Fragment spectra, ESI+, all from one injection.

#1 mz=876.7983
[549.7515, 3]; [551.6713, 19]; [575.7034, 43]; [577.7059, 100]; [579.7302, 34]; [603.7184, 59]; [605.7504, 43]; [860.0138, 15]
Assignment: The ion is C55H106NO6+. This scan alone may not settle the call. Retention 4303 s.

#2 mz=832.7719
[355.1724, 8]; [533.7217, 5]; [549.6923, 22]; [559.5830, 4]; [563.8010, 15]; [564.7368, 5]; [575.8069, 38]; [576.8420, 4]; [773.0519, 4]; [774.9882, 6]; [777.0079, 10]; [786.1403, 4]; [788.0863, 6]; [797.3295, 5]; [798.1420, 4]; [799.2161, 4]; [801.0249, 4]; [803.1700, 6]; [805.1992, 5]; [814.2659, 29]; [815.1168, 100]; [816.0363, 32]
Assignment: Best ion formula, uncertain: C53H102NO5+. This scan alone may not settle the call. Retention 4303 s.

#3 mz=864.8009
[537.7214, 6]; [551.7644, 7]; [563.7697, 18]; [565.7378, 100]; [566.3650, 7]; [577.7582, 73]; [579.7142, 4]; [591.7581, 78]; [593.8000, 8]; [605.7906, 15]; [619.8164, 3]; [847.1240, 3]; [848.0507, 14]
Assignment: Best ion formula, uncertain: C54H106NO6+. Retention 4303 s.

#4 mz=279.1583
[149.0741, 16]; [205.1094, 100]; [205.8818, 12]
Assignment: Best ion formula, uncertain: C16H23O4+. This scan alone may not settle the call. Some main peaks are unassigned, so the spectrum may be mixed. Retention 4304 s.

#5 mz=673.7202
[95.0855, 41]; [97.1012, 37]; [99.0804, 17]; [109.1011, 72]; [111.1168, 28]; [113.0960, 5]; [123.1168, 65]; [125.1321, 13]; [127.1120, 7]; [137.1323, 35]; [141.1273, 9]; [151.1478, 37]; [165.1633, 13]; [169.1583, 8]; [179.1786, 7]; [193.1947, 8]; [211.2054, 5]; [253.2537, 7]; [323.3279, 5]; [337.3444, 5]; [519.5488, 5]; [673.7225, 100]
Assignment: Ranked ion formulas (unconfirmed): C47H93O+ (score 0.57, explains 100%). Top candidate: [M+H]+ of C47H92O. Under C47H93O+: main product ions: 519.5488 C36H71O+, 337.3444 C23H45O+, 253.2537 C17H33O+, 211.2054 C14H27O+, 193.1947 C14H25+, 179.1786 C13H23+, 169.1583 C11H21O+, 165.1633 C12H21+, 151.1478 C11H19+, 141.1273 C9H17O+, 137.1323 C10H17+, 127.1120 C8H15O+, 125.1321 C9H17+, 123.1168 C9H15+, 113.0960 C7H13O+, 111.1168 C8H15+, 109.1011 C8H13+, 99.0804 C6H11O+, 97.1012 C7H13+, 95.0855 C7H11+. Retention 4304 s.

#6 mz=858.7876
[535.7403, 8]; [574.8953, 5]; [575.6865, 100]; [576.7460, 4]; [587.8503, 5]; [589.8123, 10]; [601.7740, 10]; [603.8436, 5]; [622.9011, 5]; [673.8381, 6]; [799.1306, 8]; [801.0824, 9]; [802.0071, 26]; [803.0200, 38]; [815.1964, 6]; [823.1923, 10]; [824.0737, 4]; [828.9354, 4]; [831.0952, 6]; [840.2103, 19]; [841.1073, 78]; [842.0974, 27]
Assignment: Best ion formula, uncertain: C55H104NO5+. This scan alone may not settle the call. Retention 4306 s.

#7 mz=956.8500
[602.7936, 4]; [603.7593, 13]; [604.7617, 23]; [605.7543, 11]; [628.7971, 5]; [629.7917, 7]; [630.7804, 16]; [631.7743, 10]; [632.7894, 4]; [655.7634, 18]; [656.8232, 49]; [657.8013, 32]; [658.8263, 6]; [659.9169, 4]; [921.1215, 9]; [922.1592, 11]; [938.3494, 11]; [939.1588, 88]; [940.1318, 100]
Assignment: Best ion formula, uncertain: C61H112NO6+. What was isolated is the M+2 isotope of that ion. Retention 4306 s.

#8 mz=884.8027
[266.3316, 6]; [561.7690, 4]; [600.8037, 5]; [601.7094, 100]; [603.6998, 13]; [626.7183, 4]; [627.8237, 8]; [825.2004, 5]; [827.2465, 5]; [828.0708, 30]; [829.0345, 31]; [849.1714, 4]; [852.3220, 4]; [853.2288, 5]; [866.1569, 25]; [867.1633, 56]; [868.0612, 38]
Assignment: Best ion formula, uncertain: C57H106NO5+. This scan alone may not settle the call. Retention 4312 s.

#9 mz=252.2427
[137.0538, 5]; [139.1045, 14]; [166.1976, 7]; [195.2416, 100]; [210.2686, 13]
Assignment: The ion is C15H30N3+. This scan alone may not settle the call. Some main peaks are unassigned, so the spectrum may be mixed. Retention 4312 s.

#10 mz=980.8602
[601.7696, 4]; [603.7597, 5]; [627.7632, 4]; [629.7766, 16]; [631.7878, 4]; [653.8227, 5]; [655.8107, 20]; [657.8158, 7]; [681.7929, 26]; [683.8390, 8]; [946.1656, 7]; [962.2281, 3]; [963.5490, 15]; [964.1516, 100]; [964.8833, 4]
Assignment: Best ion formula, uncertain: C63H114NO6+. Some main peaks are unassigned, so the spectrum may be mixed. Retention 4315 s.

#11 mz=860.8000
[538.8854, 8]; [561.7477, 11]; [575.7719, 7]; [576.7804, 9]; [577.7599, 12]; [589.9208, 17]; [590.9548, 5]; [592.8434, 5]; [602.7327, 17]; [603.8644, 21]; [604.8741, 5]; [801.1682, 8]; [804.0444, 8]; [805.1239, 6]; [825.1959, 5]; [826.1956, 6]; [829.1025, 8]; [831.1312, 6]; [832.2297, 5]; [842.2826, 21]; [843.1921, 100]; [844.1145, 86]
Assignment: Best ion formula, uncertain: C55H106NO5+. This scan alone may not settle the call. Retention 4316 s.

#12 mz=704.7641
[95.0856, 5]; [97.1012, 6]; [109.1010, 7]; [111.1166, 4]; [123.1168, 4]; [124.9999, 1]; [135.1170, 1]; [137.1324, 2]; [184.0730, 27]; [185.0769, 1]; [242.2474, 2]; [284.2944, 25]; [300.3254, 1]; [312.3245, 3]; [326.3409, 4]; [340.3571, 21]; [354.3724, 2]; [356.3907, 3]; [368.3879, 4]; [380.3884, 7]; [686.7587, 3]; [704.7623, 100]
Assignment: Fragments with one fitting formula: 137.1324 C10H17+, 123.1168 C9H15+, 111.1166 C8H15+, 109.1010 C8H13+, 97.1012 C7H13+, 95.0856 C7H11+. Retention 4316 s.

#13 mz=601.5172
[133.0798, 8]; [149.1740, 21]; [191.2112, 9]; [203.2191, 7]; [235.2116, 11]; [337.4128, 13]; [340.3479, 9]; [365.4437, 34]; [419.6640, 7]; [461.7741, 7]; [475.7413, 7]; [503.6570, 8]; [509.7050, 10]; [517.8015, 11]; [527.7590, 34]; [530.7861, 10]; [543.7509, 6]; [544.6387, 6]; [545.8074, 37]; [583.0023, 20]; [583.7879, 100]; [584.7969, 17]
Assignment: Best ion formula, uncertain: C39H69O4+. Retention 4317 s.

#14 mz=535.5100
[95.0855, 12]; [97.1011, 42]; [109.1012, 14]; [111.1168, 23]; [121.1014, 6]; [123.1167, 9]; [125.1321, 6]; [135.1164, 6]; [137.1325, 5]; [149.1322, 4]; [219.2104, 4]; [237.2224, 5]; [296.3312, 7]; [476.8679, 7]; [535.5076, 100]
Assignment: Best ion formula, uncertain: C35H67O3+. Estimated probability 0.58. Retention 4318 s.
Peaks:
- 95.0855 C7H11+
- 97.1011 C7H13+
- 109.1012 C8H13+
- 111.1168 C8H15+
- 121.1014 C9H13+
- 123.1167 C9H15+
- 125.1321 C9H17+
- 135.1164 C10H15+
- 137.1325 C10H17+
- 149.1322 C11H17+
- 219.2104 C16H27+
- 237.2224 C16H29O+
- 535.5076 precursor

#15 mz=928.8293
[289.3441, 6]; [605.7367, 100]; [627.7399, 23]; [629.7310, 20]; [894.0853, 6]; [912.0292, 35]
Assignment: Best ion formula, uncertain: C57H111NNaO6+. Another ion of the same compound would help confirm this. Retention 4321 s.

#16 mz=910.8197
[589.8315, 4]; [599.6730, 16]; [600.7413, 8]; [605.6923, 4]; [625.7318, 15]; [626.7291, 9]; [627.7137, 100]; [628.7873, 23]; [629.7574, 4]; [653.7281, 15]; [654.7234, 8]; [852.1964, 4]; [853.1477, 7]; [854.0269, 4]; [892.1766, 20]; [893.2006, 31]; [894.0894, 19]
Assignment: Best ion formula, uncertain: C59H108NO5+. This scan alone may not settle the call. Retention 4323 s.

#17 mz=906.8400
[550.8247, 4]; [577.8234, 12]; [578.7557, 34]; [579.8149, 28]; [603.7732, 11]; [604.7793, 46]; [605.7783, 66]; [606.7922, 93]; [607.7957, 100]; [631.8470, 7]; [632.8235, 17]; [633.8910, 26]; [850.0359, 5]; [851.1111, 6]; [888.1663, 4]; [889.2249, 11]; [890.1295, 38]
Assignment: Best ion formula, uncertain: C57H112NO6+. This scan alone may not settle the call. Retention 4324 s.

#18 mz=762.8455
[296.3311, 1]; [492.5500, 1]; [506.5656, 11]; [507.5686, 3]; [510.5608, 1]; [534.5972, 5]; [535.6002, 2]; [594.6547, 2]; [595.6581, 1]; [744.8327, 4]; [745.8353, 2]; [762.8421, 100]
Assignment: Tentatively hexadecyl-hydroxy-dioctadecylazanium, CCCCCCCCCCCCCCCCCC[N+](O)(CCCCCCCCCCCCCCCC)CCCCCCCCCCCCCCCCCC or a related isomer (C52H108NO, [M]+). Estimated probability 0.68. Retention 4325 s.
Peaks:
- 296.3311 C20H42N+
- 492.5500 C34H70N+
- 506.5656 C35H72N+
- 510.5608 C34H72NO+
- 534.5972 C37H76N+
- 594.6547 C40H84NO+ (C12H24 lost)
- 744.8327 C52H106N+ (H2O lost)
- 762.8421 precursor
Possible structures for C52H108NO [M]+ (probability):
- hexadecyl-hydroxy-dioctadecylazanium, CCCCCCCCCCCCCCCCCC[N+](O)(CCCCCCCCCCCCCCCC)CCCCCCCCCCCCCCCCCC: 0.68
- other: 0.32

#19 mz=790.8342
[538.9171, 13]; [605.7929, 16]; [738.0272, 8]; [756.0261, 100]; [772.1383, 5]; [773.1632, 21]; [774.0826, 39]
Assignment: Best ion formula, uncertain: C53H108NO2+. This scan alone may not settle the call. Some main peaks are unassigned, so the spectrum may be mixed. Retention 4327 s.

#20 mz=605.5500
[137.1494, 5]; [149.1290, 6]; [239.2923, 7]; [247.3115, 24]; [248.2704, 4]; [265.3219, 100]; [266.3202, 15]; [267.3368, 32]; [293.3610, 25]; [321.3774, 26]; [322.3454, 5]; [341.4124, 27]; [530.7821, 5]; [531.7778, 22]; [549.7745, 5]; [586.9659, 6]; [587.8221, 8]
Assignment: Best ion formula, uncertain: C39H73O4+. Retention 4328 s.

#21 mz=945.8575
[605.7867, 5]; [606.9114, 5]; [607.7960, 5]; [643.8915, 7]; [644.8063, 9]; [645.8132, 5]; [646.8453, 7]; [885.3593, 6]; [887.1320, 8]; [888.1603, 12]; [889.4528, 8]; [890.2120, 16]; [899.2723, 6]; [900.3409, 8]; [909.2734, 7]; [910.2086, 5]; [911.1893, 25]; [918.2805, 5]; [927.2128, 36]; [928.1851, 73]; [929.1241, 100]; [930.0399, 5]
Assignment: Best ion formula, uncertain: C59H113N2O6+. Another ion of the same compound would help confirm this. Some main peaks are unassigned, so the spectrum may be mixed. Retention 4328 s.

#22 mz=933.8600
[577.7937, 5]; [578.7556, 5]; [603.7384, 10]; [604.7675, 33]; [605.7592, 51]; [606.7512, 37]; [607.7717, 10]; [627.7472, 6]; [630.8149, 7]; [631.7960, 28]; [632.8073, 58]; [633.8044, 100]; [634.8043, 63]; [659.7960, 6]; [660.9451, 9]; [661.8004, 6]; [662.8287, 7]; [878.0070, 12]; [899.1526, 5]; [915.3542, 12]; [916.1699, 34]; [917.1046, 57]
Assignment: Best ion formula, uncertain: C58H113N2O6+. This scan alone may not settle the call. Retention 4330 s.

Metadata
Sample origin: Homo sapiens
MS platform: LTQ Orbitrap Velos
This injection: material: primary human airway epithelial cells; treatment: icMERS-CoV infection; time: 24 h; method: lipidomics LC-MS/MS positive mode, HSS T3 column, LTQ Orbitrap Velos
Project: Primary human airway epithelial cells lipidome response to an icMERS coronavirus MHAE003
